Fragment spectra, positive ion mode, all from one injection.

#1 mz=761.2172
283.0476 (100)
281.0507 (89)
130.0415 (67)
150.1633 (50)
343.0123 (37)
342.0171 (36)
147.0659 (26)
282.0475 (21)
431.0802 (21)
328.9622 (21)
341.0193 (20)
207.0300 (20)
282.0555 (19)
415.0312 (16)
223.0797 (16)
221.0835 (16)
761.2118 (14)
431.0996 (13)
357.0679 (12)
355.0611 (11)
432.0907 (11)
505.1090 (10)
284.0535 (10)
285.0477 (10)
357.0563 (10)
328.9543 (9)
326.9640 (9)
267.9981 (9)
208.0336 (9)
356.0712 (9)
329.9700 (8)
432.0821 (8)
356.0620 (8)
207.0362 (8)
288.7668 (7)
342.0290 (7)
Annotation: Likely siloxane background ion. This scan alone may not settle the call. The spectrum may be mixed. Elutes at 21.2 min. Energy setting: 15.

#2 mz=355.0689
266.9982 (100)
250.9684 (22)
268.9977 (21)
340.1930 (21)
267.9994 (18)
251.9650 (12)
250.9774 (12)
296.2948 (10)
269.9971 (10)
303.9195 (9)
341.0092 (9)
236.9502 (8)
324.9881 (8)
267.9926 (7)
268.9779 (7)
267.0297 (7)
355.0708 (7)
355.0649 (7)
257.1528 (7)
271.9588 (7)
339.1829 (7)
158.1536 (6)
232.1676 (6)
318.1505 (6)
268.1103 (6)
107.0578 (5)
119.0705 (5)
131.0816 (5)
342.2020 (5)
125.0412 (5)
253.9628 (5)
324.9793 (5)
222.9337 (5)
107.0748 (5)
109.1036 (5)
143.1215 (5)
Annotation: Small ions: 131.0816 C5H11N2O2+, 119.0705 C5H11O3+. Elutes at 21.2 min. Energy setting: 15.

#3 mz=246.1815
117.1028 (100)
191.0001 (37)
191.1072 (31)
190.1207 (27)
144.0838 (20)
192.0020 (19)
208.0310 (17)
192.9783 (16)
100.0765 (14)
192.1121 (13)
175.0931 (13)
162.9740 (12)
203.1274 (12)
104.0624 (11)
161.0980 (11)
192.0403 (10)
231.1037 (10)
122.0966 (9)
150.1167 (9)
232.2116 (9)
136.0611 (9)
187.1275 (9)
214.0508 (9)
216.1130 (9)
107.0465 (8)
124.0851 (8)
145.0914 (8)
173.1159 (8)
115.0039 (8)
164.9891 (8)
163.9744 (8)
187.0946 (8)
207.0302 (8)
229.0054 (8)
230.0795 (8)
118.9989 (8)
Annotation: Losses from the precursor: C4H8 to 190.1207. Small ions: 122.0966 C8H12N+, 117.1028 C5H13N2O+, 100.0765 C5H10NO+. Elutes at 21.3 min. Energy setting: 15.

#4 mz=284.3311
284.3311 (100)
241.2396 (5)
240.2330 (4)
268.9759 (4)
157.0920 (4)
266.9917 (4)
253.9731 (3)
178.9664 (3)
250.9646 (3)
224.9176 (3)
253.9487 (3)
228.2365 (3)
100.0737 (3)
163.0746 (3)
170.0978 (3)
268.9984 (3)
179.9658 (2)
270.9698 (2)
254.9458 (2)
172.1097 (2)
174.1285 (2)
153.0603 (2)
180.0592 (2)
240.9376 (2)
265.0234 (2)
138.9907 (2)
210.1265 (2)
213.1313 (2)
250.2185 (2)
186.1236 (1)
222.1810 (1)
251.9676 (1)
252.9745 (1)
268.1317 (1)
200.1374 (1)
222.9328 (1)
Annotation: No annotation. Elutes at 21.3 min. Energy setting: 15.

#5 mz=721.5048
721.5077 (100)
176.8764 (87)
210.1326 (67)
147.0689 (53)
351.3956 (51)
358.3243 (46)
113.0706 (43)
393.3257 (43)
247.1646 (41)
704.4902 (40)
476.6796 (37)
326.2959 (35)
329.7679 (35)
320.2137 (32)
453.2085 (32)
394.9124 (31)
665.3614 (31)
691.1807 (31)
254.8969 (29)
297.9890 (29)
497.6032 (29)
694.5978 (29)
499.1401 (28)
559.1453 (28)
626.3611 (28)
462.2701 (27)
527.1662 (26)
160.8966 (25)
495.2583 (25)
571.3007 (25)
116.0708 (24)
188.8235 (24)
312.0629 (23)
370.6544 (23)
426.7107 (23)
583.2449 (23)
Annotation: Small ions: 116.0708 C5H10NO2+, 113.0706 C5H9N2O+. Elutes at 21.3 min. Energy setting: 15.

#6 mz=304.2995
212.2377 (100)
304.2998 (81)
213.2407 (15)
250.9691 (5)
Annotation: Benzododecinium, CCCCCCCCCCCC[N+](C)(C)Cc1ccccc1 or a close isomer (C21H38N, [M]+). This scan alone may not settle the call. Elutes at 21.3 min. Energy setting: 15.
Possible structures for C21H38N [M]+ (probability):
Benzododecinium, CCCCCCCCCCCC[N+](C)(C)Cc1ccccc1 (92%)
none of these (8%)
Fragment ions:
m/z 212.2377 C14H30N+ (loss of C7H8)
m/z 304.2998 C21H38N+ (precursor)

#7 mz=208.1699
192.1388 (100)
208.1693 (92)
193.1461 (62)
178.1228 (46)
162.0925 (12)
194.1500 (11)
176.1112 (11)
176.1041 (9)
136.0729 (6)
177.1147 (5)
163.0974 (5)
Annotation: Ion formula probably C13H22NO+. Elutes at 21.4 min. Energy setting: 15.
Possible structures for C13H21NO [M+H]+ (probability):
CC(C)(C)c1ccc(O)c(C(C)(C)C)n1 (in silico) (13%)
none of these (87%)
Fragment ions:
m/z 178.1228 C11H16NO+ (loss of C2H6)
m/z 192.1388 C12H18NO+ (loss of CH4)
m/z 193.1461 C12H19NO+•
m/z 208.1693 C13H22NO+ (precursor)

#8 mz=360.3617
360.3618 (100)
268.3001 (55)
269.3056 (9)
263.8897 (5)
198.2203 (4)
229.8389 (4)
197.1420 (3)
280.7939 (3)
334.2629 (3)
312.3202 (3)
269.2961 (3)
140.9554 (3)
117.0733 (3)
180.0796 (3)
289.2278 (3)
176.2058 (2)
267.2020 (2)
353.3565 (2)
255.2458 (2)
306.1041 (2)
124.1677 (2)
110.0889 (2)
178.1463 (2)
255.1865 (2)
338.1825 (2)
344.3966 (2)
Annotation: [M]+ of C25H46N; a weak lead is Cetalkonium, CCCCCCCCCCCCCCCC[N+](C)(C)Cc1ccccc1 or something close to it. Elutes at 21.5 min. Energy setting: 15.
Possible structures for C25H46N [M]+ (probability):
Cetalkonium, CCCCCCCCCCCCCCCC[N+](C)(C)Cc1ccccc1 (58%)
benzyl(trihexyl)azanium, CCCCCC[N+](CCCCCC)(CCCCCC)Cc1ccccc1 (4%)
benzyl-diethyl-tetradecylazanium, CCCCCCCCCCCCCC[N+](CC)(CC)Cc1ccccc1 (3%)
none of these (35%)
Fragment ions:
m/z 268.3001 C18H38N+ (loss of C7H8)
m/z 360.3618 C25H46N+ (precursor)

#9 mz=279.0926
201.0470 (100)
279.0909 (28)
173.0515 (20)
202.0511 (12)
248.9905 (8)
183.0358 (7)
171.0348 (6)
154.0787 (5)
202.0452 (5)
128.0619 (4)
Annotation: [M+H]+ of C18H15OP; best candidate, uncertain: Triphenylphosphine oxide, O=P(c1ccccc1)(c1ccccc1)c1ccccc1. This scan alone may not settle the call. Elutes at 21.7 min. Energy setting: 15.
Possible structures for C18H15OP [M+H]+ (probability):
Triphenylphosphine oxide, O=P(c1ccccc1)(c1ccccc1)c1ccccc1 (54%)
none of these (46%)
Fragment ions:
m/z 201.0470 C12H10OP+ (loss of C6H6)
m/z 279.0909 C18H16OP+ (precursor)

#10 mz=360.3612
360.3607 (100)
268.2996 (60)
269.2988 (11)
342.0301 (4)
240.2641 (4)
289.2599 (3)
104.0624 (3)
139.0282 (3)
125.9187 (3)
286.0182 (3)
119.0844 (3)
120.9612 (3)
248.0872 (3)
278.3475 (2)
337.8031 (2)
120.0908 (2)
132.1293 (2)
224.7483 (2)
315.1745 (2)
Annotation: [M]+ of C25H46N; a weak lead is Cetalkonium, CCCCCCCCCCCCCCCC[N+](C)(C)Cc1ccccc1 or something close to it. Class: Benzene and substituted derivatives. Elutes at 21.7 min. Energy setting: 15.
Possible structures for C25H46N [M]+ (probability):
Cetalkonium, CCCCCCCCCCCCCCCC[N+](C)(C)Cc1ccccc1 (58%)
benzyl-diethyl-tetradecylazanium, CCCCCCCCCCCCCC[N+](CC)(CC)Cc1ccccc1 (4%)
none of these (38%)
Fragment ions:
m/z 268.2996 C18H38N+ (loss of C7H8)
m/z 360.3607 C25H46N+ (precursor)

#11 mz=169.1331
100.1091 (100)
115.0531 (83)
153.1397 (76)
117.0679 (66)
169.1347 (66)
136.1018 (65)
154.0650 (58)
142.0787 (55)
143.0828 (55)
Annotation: Ion formula probably C9H17N2O+. This scan alone may not settle the call. Much of the strong signal is not assigned to this ion. Elutes at 21.8 min. Energy setting: 15.

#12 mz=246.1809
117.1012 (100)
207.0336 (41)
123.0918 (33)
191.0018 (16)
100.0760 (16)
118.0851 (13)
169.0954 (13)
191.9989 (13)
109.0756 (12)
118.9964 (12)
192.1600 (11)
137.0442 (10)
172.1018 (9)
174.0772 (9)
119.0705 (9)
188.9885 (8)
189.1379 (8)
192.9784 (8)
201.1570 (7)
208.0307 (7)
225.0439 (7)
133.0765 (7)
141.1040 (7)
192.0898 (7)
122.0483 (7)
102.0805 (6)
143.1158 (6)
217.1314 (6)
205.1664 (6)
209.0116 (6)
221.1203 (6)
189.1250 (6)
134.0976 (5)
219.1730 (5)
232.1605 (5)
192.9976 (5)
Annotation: Small ions: 119.0705 C5H11O3+, 100.0760 C5H10NO+. Elutes at 21.8 min. Energy setting: 15.

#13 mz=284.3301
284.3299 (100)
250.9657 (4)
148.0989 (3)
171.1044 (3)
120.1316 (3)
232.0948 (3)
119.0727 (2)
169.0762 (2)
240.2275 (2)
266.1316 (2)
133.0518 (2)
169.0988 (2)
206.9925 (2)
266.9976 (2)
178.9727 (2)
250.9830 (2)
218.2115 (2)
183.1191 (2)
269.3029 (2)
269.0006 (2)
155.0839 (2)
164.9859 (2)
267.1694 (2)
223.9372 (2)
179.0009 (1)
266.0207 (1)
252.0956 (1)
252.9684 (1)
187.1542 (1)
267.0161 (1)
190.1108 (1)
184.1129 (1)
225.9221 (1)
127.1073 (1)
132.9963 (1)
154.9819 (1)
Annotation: Ion formula probably C19H42N+. This scan alone may not settle the call. Elutes at 21.8 min. Energy setting: 15.

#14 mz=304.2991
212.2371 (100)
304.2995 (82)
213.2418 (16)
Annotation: [M]+ of C21H38N; a weak lead is Benzododecinium, CCCCCCCCCCCC[N+](C)(C)Cc1ccccc1 or something close to it. Class: Benzene and substituted derivatives. Elutes at 21.9 min. Energy setting: 15.
Possible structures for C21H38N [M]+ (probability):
Benzododecinium, CCCCCCCCCCCC[N+](C)(C)Cc1ccccc1 (58%)
none of these (42%)
Fragment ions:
m/z 212.2371 C14H30N+ (loss of C7H8)
m/z 304.2995 C21H38N+ (precursor)

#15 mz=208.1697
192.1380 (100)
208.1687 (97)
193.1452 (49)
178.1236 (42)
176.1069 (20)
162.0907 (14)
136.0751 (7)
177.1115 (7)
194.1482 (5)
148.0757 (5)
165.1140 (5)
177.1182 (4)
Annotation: Ion formula probably C13H22NO+. Elutes at 21.9 min. Energy setting: 15.
Possible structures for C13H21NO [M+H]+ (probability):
CC(C)(C)c1ccc(O)c(C(C)(C)C)n1 (in silico) (13%)
none of these (87%)
Fragment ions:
m/z 136.0751 C8H10NO+ (loss of C5H12)
m/z 178.1236 C11H16NO+ (loss of C2H6)
m/z 192.1380 C12H18NO+ (loss of CH4)
m/z 193.1452 C12H19NO+•
m/z 208.1687 C13H22NO+ (precursor)

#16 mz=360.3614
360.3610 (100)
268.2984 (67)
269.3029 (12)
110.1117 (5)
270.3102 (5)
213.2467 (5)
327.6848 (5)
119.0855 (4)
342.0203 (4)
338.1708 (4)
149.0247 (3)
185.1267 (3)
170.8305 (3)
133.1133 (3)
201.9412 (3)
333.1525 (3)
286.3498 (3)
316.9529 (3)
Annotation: Ion formula C25H46N+; adduct and structure open. This scan alone may not settle the call. Elutes at 22.0 min. Energy setting: 15.

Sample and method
Instrument: Waters SYNAPT G2-S
